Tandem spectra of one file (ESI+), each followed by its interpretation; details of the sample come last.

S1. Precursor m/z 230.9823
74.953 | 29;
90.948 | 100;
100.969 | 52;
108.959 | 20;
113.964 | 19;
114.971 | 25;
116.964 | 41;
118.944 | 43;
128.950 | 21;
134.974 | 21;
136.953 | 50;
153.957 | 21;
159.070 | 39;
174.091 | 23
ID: Likely inorganic or metal-containing ion. RT = 0.3 min

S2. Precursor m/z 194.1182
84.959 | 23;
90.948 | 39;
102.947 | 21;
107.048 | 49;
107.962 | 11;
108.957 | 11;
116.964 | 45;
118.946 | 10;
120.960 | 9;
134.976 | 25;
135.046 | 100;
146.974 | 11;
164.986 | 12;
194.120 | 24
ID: Ion formula probably C11H16NO2+. Some main peaks are unassigned, so the spectrum may be mixed. RT = 0.3 min

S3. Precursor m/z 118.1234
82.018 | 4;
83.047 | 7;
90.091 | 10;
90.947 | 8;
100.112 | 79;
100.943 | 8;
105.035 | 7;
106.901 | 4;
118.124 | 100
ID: Likely formula C6H15NO ([M+H]+, ion C6H16NO+). A better scan would help confirm this. RT = 0.3 min.
Chance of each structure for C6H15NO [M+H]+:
  N,N-Diethylethanolamine, CCN(CC)CCO 37%
  1-(dimethylamino)-2-methylpropan-1-ol, CC(C)C(O)N(C)C 3%
  none of these 60%
Fragment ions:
  90.091: C4H12NO+ (C2H4 lost)
  100.112: C6H14N+ (H2O lost)
  118.124: C6H16NO+ precursor

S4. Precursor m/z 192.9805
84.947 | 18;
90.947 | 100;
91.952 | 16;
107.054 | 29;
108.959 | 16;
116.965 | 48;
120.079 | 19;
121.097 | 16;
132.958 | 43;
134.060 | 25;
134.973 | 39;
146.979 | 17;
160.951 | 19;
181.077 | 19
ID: Likely inorganic or metal-containing ion. A better scan would help confirm this. RT = 0.3 min

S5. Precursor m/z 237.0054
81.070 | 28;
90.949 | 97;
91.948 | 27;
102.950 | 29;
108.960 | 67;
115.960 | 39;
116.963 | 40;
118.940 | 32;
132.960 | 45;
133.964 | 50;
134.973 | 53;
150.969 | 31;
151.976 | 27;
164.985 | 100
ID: Mass differences fit C6H10O4 to 90.949. Low-mass fragments fit 81.070 C6H9+. No formula scored well. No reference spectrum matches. RT = 0.4 min

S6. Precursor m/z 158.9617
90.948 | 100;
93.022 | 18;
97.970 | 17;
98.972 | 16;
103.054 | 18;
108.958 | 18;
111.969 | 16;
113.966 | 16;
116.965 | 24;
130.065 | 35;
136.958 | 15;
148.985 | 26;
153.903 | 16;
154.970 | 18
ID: Likely inorganic or metal-containing ion. A better scan would help confirm this. RT = 0.5 min

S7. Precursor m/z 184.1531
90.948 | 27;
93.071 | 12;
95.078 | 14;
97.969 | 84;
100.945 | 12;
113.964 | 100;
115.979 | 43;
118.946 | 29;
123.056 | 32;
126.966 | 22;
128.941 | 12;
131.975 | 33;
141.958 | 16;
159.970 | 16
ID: Likely inorganic or metal-containing ion. A better scan would help confirm this. RT = 0.6 min

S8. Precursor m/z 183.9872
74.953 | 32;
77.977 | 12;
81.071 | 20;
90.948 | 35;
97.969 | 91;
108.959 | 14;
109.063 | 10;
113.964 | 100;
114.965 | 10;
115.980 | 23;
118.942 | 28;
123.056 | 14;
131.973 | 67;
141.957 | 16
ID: Likely inorganic or metal-containing ion. RT = 0.7 min

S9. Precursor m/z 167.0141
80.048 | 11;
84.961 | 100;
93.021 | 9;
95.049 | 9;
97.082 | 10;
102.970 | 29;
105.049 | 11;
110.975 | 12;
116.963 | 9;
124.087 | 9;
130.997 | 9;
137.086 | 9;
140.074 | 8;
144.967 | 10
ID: Likely inorganic or metal-containing ion. A better scan would help confirm this. RT = 0.9 min

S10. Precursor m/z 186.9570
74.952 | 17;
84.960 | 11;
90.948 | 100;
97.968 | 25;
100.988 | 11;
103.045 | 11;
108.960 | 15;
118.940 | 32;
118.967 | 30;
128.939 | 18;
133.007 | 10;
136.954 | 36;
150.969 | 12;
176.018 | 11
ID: Likely inorganic or metal-containing ion. A better scan would help confirm this. RT = 1.0 min

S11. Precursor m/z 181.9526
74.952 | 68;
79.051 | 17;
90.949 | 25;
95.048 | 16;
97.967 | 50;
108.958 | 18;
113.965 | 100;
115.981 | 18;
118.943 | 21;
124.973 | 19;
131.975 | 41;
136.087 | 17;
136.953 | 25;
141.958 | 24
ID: Likely inorganic or metal-containing ion. RT = 1.3 min

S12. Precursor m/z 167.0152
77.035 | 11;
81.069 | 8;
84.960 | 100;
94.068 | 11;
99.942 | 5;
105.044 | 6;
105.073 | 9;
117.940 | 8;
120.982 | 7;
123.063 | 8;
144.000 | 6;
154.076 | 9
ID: Likely inorganic or metal-containing ion. A better scan would help confirm this. RT = 1.6 min

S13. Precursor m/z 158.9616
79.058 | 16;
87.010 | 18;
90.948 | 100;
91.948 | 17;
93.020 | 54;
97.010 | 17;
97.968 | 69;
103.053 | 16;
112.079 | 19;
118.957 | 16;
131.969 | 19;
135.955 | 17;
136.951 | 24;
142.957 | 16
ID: Likely inorganic or metal-containing ion. A better scan would help confirm this. RT = 1.7 min

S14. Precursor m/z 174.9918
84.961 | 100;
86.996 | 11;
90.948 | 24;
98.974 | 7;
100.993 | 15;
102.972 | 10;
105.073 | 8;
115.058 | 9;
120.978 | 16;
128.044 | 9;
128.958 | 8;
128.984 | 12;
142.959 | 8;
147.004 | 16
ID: Likely inorganic or metal-containing ion. A better scan would help confirm this. RT = 1.8 min

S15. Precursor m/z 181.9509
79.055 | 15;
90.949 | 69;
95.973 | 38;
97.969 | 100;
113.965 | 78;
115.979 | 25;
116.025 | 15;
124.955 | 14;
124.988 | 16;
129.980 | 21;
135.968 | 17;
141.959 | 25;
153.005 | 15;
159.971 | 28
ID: Likely inorganic or metal-containing ion. A better scan would help confirm this. RT = 1.8 min

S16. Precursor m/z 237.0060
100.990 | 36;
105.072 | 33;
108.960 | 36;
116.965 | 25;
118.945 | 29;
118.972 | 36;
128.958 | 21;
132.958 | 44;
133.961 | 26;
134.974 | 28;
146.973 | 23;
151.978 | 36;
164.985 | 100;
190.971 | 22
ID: No formula scored well. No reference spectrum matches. RT = 1.8 min

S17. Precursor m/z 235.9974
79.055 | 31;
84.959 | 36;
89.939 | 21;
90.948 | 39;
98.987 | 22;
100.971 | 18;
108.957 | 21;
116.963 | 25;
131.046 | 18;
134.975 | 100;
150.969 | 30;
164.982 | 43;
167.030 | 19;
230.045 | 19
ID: Mass differences fit C6H10O4 to 89.939. No formula scored well. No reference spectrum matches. RT = 2.2 min

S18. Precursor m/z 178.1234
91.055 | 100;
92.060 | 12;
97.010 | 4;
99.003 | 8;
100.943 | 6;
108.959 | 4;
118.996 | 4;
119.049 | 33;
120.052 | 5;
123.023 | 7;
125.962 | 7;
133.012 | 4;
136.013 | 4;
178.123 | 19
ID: Ion formula C11H16NO+; adduct and structure open. A better scan would help confirm this. RT = 2.3 min.
Fragment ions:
  91.055: C7H7+ (C4H9NO lost)
  119.049: C8H7O+ (C3H9N lost)
  178.123: C11H16NO+ precursor

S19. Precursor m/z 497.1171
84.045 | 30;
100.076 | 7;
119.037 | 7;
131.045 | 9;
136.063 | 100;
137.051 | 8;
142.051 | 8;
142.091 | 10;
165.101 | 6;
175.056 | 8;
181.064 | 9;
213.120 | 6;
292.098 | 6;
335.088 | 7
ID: Low-mass fragments fit 84.045 C4H6NO+. No formula scored well. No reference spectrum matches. RT = 2.4 min

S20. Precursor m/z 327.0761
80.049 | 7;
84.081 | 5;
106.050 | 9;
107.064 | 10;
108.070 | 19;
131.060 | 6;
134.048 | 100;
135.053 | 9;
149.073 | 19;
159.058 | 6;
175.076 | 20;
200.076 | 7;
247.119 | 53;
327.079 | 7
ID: Mass differences fit SO3 to 247.119. Low-mass fragments fit 84.081 C5H10N+. No formula scored well. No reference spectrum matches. RT = 2.4 min

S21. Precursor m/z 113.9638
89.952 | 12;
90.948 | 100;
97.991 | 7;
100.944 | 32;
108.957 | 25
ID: Probably not a sample metabolite as such: iron adduct ion, FeC2H4NO+. RT = 2.5 min

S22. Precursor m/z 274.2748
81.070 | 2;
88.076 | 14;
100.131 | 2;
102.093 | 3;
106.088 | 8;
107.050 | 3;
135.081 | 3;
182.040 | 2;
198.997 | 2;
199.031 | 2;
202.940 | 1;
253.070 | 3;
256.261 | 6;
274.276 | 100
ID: [M+H]+ of C16H35NO2; a weak lead is Lauryldiethanolamine, CCCCCCCCCCCCN(CCO)CCO or something close to it. RT = 3.0 min.
Chance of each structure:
  Lauryldiethanolamine, CCCCCCCCCCCCN(CCO)CCO as [M+H]+ 33%
  Palmitic acid, CCCCCCCCCCCCCCCC(=O)O as [M+NH4]+ 8%
  none of these 59%
Fragment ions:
  81.070: C6H9+ (C10H27NO2 lost)
  88.076: C4H10NO+ (C12H26O lost)
  102.093: C5H12NO+ (C11H24O lost)
  106.088: C4H12NO2+ (C12H24 lost)
  274.276: C16H36NO2+ precursor

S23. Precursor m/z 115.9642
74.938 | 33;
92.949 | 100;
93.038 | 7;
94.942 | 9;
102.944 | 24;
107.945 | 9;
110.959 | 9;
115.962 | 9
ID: Likely inorganic or metal-containing ion. RT = 3.0 min

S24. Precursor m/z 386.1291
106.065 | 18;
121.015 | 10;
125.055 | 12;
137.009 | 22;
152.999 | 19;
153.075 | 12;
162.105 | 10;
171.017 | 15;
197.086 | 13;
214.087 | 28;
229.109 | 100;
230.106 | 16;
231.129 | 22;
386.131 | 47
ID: Likely formula C18H19N5O3S ([M+H]+, ion C18H20N5O3S+). A better scan would help confirm this. RT = 3.1 min.
Chance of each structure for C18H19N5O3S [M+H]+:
  COc1ccc(C)c(Nc2nccnc2NS(=O)(=O)c2cccc(N)c2)c1 25%
  Nc1ccc(S(=O)(=O)Nc2nc3ccccc3nc2N2CCOCC2)cc1 4%
  none of these 71%
Fragment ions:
  106.065: C7H8N+
  121.015: C4HN4O+
  137.009: C4HN4O2+
  153.075: C9H13S+
  197.086: C8H13N4S+ (C10H7NO3 lost)
  214.087: C13H12NO2+ (C5H8N4OS lost)
  229.109: C12H13N4O+ (C6H7NO2S lost)
  386.131: C18H20N5O3S+ precursor

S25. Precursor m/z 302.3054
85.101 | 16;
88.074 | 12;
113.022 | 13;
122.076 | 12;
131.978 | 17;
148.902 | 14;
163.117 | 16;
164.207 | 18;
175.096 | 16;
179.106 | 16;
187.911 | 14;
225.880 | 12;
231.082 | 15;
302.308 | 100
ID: Ion formula probably C18H40NO2+. A better scan would help confirm this. Some main peaks are unassigned, so the spectrum may be mixed. RT = 3.2 min

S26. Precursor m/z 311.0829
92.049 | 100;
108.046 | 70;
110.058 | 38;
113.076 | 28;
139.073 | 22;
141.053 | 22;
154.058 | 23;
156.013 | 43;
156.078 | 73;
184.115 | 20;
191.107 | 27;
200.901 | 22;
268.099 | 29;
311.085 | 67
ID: No formula scored well. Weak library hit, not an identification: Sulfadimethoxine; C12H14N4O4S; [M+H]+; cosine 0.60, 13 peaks. RT = 3.2 min

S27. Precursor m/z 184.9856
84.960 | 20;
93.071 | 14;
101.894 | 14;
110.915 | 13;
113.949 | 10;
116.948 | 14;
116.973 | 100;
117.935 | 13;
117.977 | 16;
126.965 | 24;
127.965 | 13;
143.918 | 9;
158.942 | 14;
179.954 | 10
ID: Likely inorganic or metal-containing ion. A better scan would help confirm this. RT = 3.3 min

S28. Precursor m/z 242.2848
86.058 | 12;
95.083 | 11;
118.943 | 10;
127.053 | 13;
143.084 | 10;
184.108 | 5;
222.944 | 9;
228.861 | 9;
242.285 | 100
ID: Ion formula probably C16H36N+. RT = 3.4 min

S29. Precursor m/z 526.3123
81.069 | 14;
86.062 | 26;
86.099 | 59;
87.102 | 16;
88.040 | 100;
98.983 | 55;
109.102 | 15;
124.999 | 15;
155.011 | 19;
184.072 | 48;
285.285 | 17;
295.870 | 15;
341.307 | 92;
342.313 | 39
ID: A weak lead: LPS 18:0, C24H48NO9P, [M+H]+. RT = 3.5 min.
Fragment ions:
  81.069: C6H9+
  88.040: C3H6NO2+
  98.983: H4O4P+
  109.102: C8H13+
  124.999: C2H6O4P+
  155.011: C3H8O5P+
  184.072: C5H15NO4P+
  341.307: C21H41O3+ (C3H8NO6P lost)

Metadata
Acquired on: maXis
Run type: blank
Data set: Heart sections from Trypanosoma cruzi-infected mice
